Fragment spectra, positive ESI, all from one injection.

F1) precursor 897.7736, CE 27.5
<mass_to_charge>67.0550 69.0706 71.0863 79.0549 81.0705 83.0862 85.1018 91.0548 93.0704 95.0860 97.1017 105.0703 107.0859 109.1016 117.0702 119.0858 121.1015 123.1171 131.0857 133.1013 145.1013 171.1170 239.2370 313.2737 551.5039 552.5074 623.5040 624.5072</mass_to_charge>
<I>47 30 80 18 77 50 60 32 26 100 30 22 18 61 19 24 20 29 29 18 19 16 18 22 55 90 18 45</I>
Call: Ion formula probably C57H102NO6+. Observed at 20.2 min.

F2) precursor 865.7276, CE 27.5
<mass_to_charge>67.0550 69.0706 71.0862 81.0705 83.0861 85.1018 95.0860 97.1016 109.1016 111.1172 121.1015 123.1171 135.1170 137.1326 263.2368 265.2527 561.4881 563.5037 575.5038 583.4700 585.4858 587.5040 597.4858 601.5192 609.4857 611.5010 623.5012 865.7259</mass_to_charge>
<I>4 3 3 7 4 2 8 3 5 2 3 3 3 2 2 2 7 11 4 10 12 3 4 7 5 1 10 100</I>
<assignment>"C5H7+" "C5H9+" "C5H11+" "C6H9+" "C6H11+" "C6H13+" "C7H11+" "C7H13+" "C8H13+" "C8H15+" "" "" "" "C10H17+" "" "" "" "C34H68NaO4+" "" "" "C36H66NaO4+" "" "C37H66NaO4+" "C37H70NaO4+" "C38H66NaO4+" "" "" "C54H98NaO6+ (precursor)"</assignment>
Call: Likely formula C54H98O6 ([M+Na]+, ion C54H98NaO6+). A better scan would help confirm this. Observed at 20.1 min.

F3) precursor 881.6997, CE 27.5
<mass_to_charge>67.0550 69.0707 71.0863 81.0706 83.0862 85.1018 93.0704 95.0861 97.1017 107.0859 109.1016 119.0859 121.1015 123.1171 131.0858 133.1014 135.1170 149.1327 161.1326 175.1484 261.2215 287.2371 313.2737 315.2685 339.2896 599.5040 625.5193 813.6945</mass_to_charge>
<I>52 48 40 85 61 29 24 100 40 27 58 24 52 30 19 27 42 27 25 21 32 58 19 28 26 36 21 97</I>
<assignment>"C5H7+" "C5H9+" "C5H11+" "C6H9+" "C6H11+" "C6H13+" "C7H9+" "C7H11+" "C7H13+" "C8H11+" "C8H13+" "C9H11+" "" "" "C10H11+" "C10H13+" "" "C11H17+" "C12H17+" "C13H19+" "C18H29O+" "C20H31O+" "" "C22H35O+" "" "C39H67O4+" "C36H74KO5+" ""</assignment>
Call: Ion formula probably C54H98KO6+. Observed at 20.1 min.

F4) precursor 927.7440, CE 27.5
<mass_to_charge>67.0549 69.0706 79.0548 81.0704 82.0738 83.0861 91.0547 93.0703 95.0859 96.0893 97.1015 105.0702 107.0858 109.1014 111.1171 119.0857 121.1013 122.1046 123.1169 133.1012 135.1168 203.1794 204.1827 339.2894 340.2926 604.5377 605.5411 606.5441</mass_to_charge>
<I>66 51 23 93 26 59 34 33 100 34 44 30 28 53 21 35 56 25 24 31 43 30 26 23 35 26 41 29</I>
<assignment>"C5H7+" "C5H9+" "C6H7+" "C6H9+" "" "C6H11+" "C7H7+" "C7H9+" "C7H11+" "" "C7H13+" "C8H9+" "C8H11+" "C8H13+" "C8H15+" "C9H11+" "" "" "" "C10H13+" "" "C15H23+" "" "C19H40NaO3+" "" "" "" ""</assignment>
Call: Ion formula probably C59H100NaO6+. The spectrum may be mixed. Observed at 20.1 min.

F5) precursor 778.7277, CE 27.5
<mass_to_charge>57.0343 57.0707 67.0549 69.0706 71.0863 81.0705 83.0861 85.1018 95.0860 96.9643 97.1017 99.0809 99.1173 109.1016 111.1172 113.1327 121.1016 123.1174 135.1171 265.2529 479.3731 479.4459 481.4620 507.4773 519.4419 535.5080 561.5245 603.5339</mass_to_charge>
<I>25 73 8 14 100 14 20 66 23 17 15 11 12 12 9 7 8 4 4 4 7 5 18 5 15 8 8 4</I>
<assignment>"C3H5O+" "C4H9+" "C5H7+" "C5H9+" "C5H11+" "C6H9+" "C6H11+" "C6H13+" "C7H11+" "" "C7H13+" "C6H11O+" "C7H15+" "C8H13+" "C8H15+" "C8H17+" "" "" "" "C18H33O+" "" "" "C31H61O3+" "" "" "" "C37H69O3+" ""</assignment>
Call: Ion formula probably C49H96NO5+. Observed at 20.2 min.

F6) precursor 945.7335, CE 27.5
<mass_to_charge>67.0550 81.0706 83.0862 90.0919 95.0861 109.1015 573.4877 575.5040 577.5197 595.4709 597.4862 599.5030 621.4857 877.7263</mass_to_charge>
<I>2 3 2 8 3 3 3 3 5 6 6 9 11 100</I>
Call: The ion is C59H102KO6+. This ion alone may not settle the call. Observed at 20.1 min.

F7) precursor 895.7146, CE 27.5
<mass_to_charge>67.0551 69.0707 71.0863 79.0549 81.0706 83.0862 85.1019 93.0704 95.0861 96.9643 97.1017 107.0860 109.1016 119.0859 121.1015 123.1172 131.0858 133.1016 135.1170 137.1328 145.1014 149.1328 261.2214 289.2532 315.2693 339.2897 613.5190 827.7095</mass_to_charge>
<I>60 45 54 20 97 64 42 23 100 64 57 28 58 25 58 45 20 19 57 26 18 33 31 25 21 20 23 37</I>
<assignment>"C5H7+" "C5H9+" "C5H11+" "C6H7+" "C6H9+" "C6H11+" "C6H13+" "C7H9+" "C7H11+" "" "C7H13+" "C8H11+" "C8H13+" "C9H11+" "" "" "C10H11+" "C10H13+" "" "C10H17+" "C11H13+" "C11H17+" "C18H29O+" "C20H33O+" "C22H35O+" "C21H39O3+" "" ""</assignment>
Call: Ion formula probably C55H100KO6+. Observed at 20.3 min.

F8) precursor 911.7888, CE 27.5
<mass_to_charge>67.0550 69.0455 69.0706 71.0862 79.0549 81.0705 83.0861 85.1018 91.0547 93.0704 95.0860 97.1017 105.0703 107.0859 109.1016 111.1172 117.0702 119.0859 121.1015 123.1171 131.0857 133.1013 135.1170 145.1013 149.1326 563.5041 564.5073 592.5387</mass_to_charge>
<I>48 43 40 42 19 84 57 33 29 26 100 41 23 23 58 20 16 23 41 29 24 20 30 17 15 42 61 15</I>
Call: Ion formula probably C58H104NO6+. Observed at 20.2 min.

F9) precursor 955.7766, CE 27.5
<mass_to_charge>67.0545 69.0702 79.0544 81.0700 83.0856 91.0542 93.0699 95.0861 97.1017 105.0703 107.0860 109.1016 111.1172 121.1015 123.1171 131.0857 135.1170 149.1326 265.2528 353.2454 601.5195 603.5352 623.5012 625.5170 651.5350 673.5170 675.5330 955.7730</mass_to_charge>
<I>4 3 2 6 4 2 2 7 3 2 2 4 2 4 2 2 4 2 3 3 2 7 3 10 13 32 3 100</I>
<assignment>"C5H7+" "C5H9+" "C6H7+" "C6H9+" "C6H11+" "C7H7+" "C7H9+" "C7H11+" "C7H13+" "C8H9+" "C8H11+" "C8H13+" "C8H15+" "" "" "C10H11+" "" "C11H17+" "C18H33O+" "C22H34NaO2+" "" "" "" "C39H70NaO4+" "C41H72NaO4+" "" "C43H72NaO4+" "C61H104NaO6+ (precursor)"</assignment>
Call: The ion is C61H104NaO6+. Observed at 20.1 min.

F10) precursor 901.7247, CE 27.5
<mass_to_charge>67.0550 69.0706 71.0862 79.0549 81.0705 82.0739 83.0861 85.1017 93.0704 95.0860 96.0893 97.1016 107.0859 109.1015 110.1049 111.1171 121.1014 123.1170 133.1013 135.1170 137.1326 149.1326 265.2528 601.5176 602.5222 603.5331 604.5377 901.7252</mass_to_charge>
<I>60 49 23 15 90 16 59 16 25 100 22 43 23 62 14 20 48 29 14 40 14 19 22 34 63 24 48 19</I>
<assignment>"C5H7+" "C5H9+" "C5H11+" "C6H7+" "C6H9+" "" "C6H11+" "C6H13+" "C7H9+" "C7H11+" "" "C7H13+" "C8H11+" "C8H13+" "" "C8H15+" "" "" "C10H13+" "" "C10H17+" "C11H17+" "C18H33O+" "C37H70NaO4+" "" "C37H72NaO4+" "" "C57H98NaO6+ (precursor)"</assignment>
Call: Ion formula probably C57H98NaO6+. The spectrum may be mixed. Observed at 20.1 min.

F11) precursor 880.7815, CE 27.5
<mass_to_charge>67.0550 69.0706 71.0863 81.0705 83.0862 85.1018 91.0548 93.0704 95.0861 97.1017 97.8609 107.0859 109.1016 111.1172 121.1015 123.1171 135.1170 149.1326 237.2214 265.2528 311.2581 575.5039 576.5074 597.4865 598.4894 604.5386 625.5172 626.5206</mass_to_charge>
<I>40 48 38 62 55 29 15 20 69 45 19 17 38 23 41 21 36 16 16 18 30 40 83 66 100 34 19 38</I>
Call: Small ions: 149.1326 C11H17+, 111.1172 C8H15+, 109.1016 C8H13+, 107.0859 C8H11+, 97.1017 C7H13+, 95.0861 C7H11+, 93.0704 C7H9+, 91.0548 C7H7+, 85.1018 C6H13+, 83.0862 C6H11+, 81.0705 C6H9+, 71.0863 C5H11+, 69.0706 C5H9+, 67.0550 C5H7+. Possible markers: 91.0548 (benzyl or tropylium). The spectrum may be mixed. Observed at 20.2 min.

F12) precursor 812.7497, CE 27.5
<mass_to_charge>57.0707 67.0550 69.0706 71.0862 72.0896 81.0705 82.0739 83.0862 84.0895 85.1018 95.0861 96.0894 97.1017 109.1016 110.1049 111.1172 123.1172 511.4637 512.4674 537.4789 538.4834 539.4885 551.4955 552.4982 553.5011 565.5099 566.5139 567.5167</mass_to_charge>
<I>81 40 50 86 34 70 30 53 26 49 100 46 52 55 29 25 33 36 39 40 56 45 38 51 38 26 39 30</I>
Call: Small ions: 111.1172 C8H15+, 109.1016 C8H13+, 97.1017 C7H13+, 95.0861 C7H11+, 85.1018 C6H13+, 83.0862 C6H11+, 81.0705 C6H9+, 71.0862 C5H11+, 69.0706 C5H9+, 67.0550 C5H7+, 57.0707 C4H9+. Observed at 20.2 min.

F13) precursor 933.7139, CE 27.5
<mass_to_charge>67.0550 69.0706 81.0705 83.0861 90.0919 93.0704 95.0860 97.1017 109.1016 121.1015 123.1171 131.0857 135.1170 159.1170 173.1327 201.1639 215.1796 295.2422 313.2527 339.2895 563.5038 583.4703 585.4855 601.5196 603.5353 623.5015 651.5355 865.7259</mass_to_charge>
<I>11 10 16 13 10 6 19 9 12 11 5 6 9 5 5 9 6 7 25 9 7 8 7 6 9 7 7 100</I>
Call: Small ions: 173.1327 C13H17+, 159.1170 C12H15+, 131.0857 C10H11+, 109.1016 C8H13+, 97.1017 C7H13+, 95.0860 C7H11+, 93.0704 C7H9+, 90.0919 C4H12NO+, 83.0861 C6H11+, 81.0705 C6H9+, 69.0706 C5H9+, 67.0550 C5H7+. Observed at 20.1 min.

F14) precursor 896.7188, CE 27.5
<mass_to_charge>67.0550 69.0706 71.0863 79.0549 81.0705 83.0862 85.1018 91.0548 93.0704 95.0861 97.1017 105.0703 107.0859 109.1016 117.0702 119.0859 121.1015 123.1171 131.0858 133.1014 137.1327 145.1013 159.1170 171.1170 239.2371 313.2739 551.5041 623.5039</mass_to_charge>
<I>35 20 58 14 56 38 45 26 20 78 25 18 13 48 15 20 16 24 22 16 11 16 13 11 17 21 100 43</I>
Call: Small ions: 171.1170 C13H15+, 159.1170 C12H15+, 145.1013 C11H13+, 137.1327 C10H17+, 133.1014 C10H13+, 131.0858 C10H11+, 119.0859 C9H11+, 117.0702 C9H9+, 109.1016 C8H13+, 107.0859 C8H11+, 105.0703 C8H9+, 97.1017 C7H13+, 95.0861 C7H11+, 93.0704 C7H9+, 91.0548 C7H7+, 85.1018 C6H13+, 83.0862 C6H11+, 81.0705 C6H9+, 79.0549 C6H7+, 71.0863 C5H11+, 69.0706 C5H9+, 67.0550 C5H7+. Possible markers: 91.0548 (benzyl or tropylium). The spectrum may be mixed. Observed at 20.3 min.

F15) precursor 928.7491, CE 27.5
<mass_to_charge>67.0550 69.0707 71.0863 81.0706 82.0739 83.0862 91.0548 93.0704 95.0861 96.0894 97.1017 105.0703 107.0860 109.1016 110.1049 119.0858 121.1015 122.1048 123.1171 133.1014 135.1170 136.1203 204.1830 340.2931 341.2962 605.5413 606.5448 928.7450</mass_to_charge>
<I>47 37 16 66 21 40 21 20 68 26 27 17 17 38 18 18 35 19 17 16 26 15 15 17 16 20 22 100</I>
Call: Ion formula probably C59H100NaO6+. The spectrum may be mixed. Observed at 20.1 min.

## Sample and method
Sample origin: Homo sapiens
Instrument: Thermo Q Exactive Orbitrap
Study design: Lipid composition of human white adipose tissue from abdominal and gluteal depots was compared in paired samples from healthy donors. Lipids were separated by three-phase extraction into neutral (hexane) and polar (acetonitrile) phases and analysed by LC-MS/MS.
This injection: clinical group: healthy; material: adipose tissue; extract: hexane phase (neutral lipids); sample source: Gluteal WAT; chromatography: Reversed phase; Thermo Accucore C18 (150 x 2.1mm,2.6um)
Project: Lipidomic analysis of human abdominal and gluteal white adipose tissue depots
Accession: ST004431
